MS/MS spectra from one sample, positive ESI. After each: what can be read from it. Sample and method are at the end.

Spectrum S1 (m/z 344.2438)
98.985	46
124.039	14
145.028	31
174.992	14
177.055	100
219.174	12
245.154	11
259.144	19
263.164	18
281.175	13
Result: By mass alone: 124.039 C6H6NO2+. RT = 4.7 min

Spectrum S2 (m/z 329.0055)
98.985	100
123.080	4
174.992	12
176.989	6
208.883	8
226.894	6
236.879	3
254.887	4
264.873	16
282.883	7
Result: Reads as inorganic or metal-containing ion. (p = 0.80). RT = 4.7 min

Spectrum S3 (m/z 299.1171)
105.070	2	C8H9+
113.060	3
130.065	34	C9H8N+
143.073	5	C10H9N+•
154.065	16	C11H8N+
182.060	6	C12H8NO+
245.153	2
256.099	3
271.123	14	C19H15N2+ loss of CO
299.118	100	C20H15N2O+ precursor
Result: Tentative composition C20H15N2O+. (p = 0.75). RT = 4.7 min

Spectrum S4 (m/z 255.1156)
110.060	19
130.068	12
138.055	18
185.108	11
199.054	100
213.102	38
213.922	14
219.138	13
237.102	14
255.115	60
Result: Mass differences fit C4H8 to 199.054. By mass alone: 110.060 C6H8NO+. RT = 4.7 min

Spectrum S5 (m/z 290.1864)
100.076	18	C5H10NO+
118.065	7	C8H8N+
128.071	100	C6H10NO2+
130.065	8	C9H8N+
157.076	6	C10H9N2+
158.060	10	C10H8NO+
175.086	29	C10H11N2O+
227.118	8	C14H15N2O+ loss of C2H9NO
245.128	51	C14H17N2O2+ loss of C2H7N
272.114	3
Result: Tentative composition C16H24N3O2+. (p = 0.76). RT = 4.7 min

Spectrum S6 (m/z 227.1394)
86.061	19	C4H8NO+
86.097	45	C5H12N+
90.977	32
114.055	7	C5H8NO2+
130.065	5	C9H8N+ loss of C2H11NO3
136.112	4	C9H14N+ loss of C2H5NO3
161.969	4
185.129	7	C9H17N2O2+ loss of C2H2O
199.144	6	C10H19N2O2+ loss of CO
227.139	100	C11H19N2O3+ precursor
Result: Tentatively cyclo(L-Leu-L-4-Hyp), CC(C)CC1NC(=O)C2CC(O)CN2C1=O or a related isomer (C11H18N2O3, [M+H]+). (p = 0.54). RT = 4.7 min.
Ranked candidates for C11H18N2O3 [M+H]+: cyclo(L-Leu-L-4-Hyp), CC(C)CC1NC(=O)C2CC(O)CN2C1=O, p=9%; CCC(C)C1NC(=O)C2CC(O)CN2C1=O, p=3%; none of these, p=88%

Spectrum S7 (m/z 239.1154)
121.065	12	C8H9O+
121.101	5	C9H13+
123.081	19	C8H11O+
138.091	10	C8H12NO+
144.044	7	C9H6NO+ loss of C4H10NNa
163.039	5
163.112	7	C11H15O+ loss of C2HN2Na
179.107	5
194.118	13
239.115	100	C13H16N2NaO+ precursor
Result: [M+Na]+ of C13H16N2O; best candidate, uncertain: cirazoline, c1ccc(C2CC2)c(OCC2=NCCN2)c1. (p = 0.58). RT = 4.7 min.
Ranked candidates for C13H16N2O [M+Na]+: cirazoline, c1ccc(C2CC2)c(OCC2=NCCN2)c1, p=58%; none of these, p=42%

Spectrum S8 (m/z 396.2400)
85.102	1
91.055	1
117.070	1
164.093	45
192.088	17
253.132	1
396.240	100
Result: No annotation. RT = 4.8 min

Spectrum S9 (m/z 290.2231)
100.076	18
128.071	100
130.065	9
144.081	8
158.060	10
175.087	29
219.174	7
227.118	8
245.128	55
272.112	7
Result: By mass alone: 144.081 C10H10N+, 130.065 C9H8N+, 100.076 C5H10NO+. RT = 4.8 min

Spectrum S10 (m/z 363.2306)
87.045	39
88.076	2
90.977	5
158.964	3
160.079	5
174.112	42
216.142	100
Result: By mass alone: 87.045 C4H7O2+. Candidate ion formulas, none certain: C17H35N2O4S+ (82% of fragment height). RT = 4.8 min

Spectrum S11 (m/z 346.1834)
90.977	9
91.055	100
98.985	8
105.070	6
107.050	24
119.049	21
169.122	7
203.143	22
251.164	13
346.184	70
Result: By mass alone: 107.050 C7H7O+, 105.070 C8H9+, 91.055 C7H7+. Candidate ion formulas, none certain: C20H28NO2S+ (74% of fragment height). RT = 4.8 min

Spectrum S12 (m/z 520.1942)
89.060	5
133.086	5
135.081	15	C9H11O+
144.048	17
157.056	2
170.063	7
177.113	2
227.083	6
351.303	2
520.191	100	C27H31NNaO8+ precursor
Result: Tentative composition C27H31NNaO8+. Another ion of the same compound would help confirm this. (p = 0.83). RT = 4.9 min

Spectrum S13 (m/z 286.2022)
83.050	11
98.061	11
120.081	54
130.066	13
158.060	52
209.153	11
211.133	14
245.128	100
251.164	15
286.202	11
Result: Tentative composition C15H28NO4+. A better scan would help confirm this. RT = 4.9 min

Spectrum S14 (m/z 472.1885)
96.045	15	C5H6NO+
107.049	3	C7H7O+
109.053	6	C6H7NO+•
135.080	13	C9H11O+
152.070	7	C8H10NO2+
183.057	2	C10H12ClO+
227.083	10	C12H16ClO2+
304.365	2
436.210	6	C26H30NO5+ loss of HCl
472.188	100	C26H31ClNO5+ precursor
Result: Tentative composition C26H31ClNO5+. (p = 0.58). RT = 4.9 min

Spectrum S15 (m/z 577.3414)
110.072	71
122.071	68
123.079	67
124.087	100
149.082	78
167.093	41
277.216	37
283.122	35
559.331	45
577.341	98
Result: Mass differences fit H2O to 559.331. Candidate ion formulas, none certain: C30H49N4O5S+ (100% of fragment height). RT = 4.9 min

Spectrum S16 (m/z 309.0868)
90.976	2
123.080	3
147.044	7	C9H7O2+
206.084	6
257.876	2
263.081	100	C16H11N2O2+ loss of CH2O2
281.092	43	C16H13N2O3+ loss of CO
291.112	4
309.087	99	C17H13N2O4+ precursor
Result: [M+H]+ of C17H12N2O4, probably Flazin, O=C(O)c1cc2c([nH]c3ccccc32)c(-c2ccc(CO)o2)n1. (p = 0.76). RT = 4.9 min.
Ranked candidates for C17H12N2O4 [M+H]+: Flazin, O=C(O)c1cc2c([nH]c3ccccc32)c(-c2ccc(CO)o2)n1, p=76%; none of these, p=24%

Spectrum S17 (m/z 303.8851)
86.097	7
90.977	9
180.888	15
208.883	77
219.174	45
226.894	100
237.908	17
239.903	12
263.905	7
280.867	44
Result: Reads as inorganic or metal-containing ion. (p = 0.80). RT = 4.9 min

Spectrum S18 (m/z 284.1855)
76.098	8
121.065	8	C8H9O+
123.081	9	C8H11O+
130.065	100	C9H8N+
170.060	12
179.106	18	C11H15O2+
203.107	9	C13H15O2+ loss of C2H11NO2
221.118	8	C13H17O3+ loss of C2H9NO
225.139	37
249.148	8	C15H21O3+ loss of H2O + NH3
Result: Tentative composition C15H26NO4+. (p = 0.79). RT = 5.0 min

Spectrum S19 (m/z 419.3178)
76.100	2
85.102	36	C6H13+
127.148	3
149.023	100	C8H5O3+
167.034	3
197.133	3
274.130	8
302.125	11
357.205	2
374.232	4
Result: Ion C26H43O4+, likely [M+H]+ of C26H42O4; structure open. Likely class: Benzene and substituted derivatives. (p = 0.97). RT = 5.0 min.
Ranked candidates for C26H42O4 [M+H]+: Diisononyl phthalate, CC(C)CCCCCCOC(=O)c1ccccc1C(=O)OCCCCCCC(C)C, p=30%; Bis(3,5,5-trimethylhexyl) phthalate, CC(CCOC(=O)c1ccccc1C(=O)OCCC(C)CC(C)(C)C)CC(C)(C)C, p=6%; Dinonyl phthalate, CCCCCCCCCOC(=O)c1ccccc1C(=O)OCCCCCCCCC, p=5%; none of these, p=59%

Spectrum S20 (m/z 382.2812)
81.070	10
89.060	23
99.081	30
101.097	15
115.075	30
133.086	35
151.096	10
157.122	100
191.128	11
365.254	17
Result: Mass differences fit NH3 to 365.254. Candidate ion formulas, none certain: C18H40NO7+ (94% of fragment height). If right, neutral C18H36O7, [M+NH4]+. Under C18H40NO7+: fragment formulas: 365.254 C18H37O7+, 191.128 C9H19O4+, 157.122 C9H17O2+, 151.096 C6H15O4+, 133.086 C6H13O3+, 115.075 C6H11O2+, 101.097 C6H13O+, 99.081 C6H11O+, 89.060 C4H9O2+, 81.070 C6H9+. RT = 5.0 min

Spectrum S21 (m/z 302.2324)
101.060	11	C5H9O2+
120.081	14
121.101	26	C9H13+
123.081	100	C8H11O+
181.122	39
220.177	14
221.154	15	C14H21O2+ loss of C2H11NO2
239.164	26	C14H23O3+ loss of C2H9NO
240.195	12	C14H26NO2+ loss of C2H6O2
261.124	19
Result: Ion C16H32NO4+, likely [M+NH4]+ of C16H28O4; structure open. (p = 0.70). RT = 5.0 min

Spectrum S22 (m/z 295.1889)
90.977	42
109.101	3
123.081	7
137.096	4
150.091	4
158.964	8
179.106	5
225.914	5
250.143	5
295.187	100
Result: By mass alone: 123.081 C8H11O+, 109.101 C8H13+. RT = 5.0 min

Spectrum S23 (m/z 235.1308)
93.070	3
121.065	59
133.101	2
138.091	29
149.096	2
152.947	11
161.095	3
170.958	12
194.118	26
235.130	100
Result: The ion is C12H20NaO3+. Another ion of the same compound would help confirm this. RT = 5.0 min

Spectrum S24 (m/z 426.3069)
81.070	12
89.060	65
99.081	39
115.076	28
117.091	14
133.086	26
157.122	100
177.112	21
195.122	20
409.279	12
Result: Candidate ion formulas, none certain: C20H44NO8+ (82% of fragment height). If right, neutral C20H40O8, [M+NH4]+. Under C20H44NO8+: assigned ions: 409.279 C20H41O8+, 195.122 C8H19O5+, 177.112 C8H17O4+, 157.122 C9H17O2+, 133.086 C6H13O3+, 117.091 C6H13O2+, 115.076 C6H11O2+, 99.081 C6H11O+, 89.060 C4H9O2+, 81.070 C6H9+. RT = 5.0 min

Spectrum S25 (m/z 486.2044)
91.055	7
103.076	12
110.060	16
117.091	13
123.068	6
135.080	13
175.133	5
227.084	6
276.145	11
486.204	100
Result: By mass alone: 117.091 C6H13O2+, 110.060 C6H8NO+, 103.076 C5H11O2+, 91.055 C7H7+. Candidate ion formulas, none certain: C19H33N3NaO10+ (85% of fragment height). RT = 5.1 min

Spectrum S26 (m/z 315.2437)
97.076	55	C5H9N2+
203.144	3
219.174	100	C15H23O+ loss of C5H8N2
238.103	2
250.901	3
268.911	3
315.243	15	C20H31N2O+ precursor
Result: Tentative composition C20H31N2O+. Likely class: Benzene and substituted derivatives. (p = 0.82). RT = 5.1 min

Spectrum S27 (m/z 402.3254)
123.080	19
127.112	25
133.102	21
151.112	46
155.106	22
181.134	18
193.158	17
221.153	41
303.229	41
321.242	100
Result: By mass alone: 133.102 C10H13+. RT = 5.1 min

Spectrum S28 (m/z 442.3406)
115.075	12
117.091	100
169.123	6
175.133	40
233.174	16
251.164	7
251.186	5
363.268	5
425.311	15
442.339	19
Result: By mass alone: 169.123 C10H17O2+, 117.091 C6H13O2+, 115.075 C6H11O2+. RT = 5.1 min

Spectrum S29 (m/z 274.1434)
81.070	62	C6H9+
95.086	37	C7H11+
107.086	34	C8H11+
109.101	34	C8H13+
119.086	26	C9H11+
123.117	25	C9H15+
147.117	36	C11H15+
151.075	94	C9H11O2+
232.133	100	C14H18NO2+ loss of C2H2O
274.143	55	C16H20NO3+ precursor
Result: The ion is C16H20NO3+. A better scan would help confirm this. (p = 0.92). RT = 5.1 min

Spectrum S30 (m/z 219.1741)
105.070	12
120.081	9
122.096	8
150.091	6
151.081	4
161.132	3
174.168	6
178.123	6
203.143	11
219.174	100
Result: By mass alone: 161.132 C12H17+, 105.070 C8H9+. RT = 5.2 min

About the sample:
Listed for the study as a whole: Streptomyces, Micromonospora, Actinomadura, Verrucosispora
Instrument: Q Exactive
Run details: time: 7 days; strain: PTE-029; material: bacterial culture crude extract; extract: ethyl acetate; method: Q Exactive, C18, positive mode; medium: medium A1
Title: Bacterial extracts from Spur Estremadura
